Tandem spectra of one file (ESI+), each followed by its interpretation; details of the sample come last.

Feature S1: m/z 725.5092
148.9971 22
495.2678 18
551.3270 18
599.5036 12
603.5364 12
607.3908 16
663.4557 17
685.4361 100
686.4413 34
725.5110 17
Ion formula probably C39H75NaO8P+. Some main peaks are unassigned, so the spectrum may be mixed. Elutes at 11.9 min.

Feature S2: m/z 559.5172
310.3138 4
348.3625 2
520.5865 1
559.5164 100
The ion is C34H68N2NaO2+. This ion alone may not settle the call. Elutes at 11.9 min.

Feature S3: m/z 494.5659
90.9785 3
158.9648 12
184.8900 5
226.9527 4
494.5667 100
Reads as inorganic or metal-containing ion. Elutes at 13.1 min.

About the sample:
Source given for the study: food metagenome
Instrument: maXis
Preparation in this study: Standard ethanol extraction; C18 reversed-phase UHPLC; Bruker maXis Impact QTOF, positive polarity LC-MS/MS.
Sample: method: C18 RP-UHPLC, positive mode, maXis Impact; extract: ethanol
Title: GFOP - Food - Plate11 grain nut
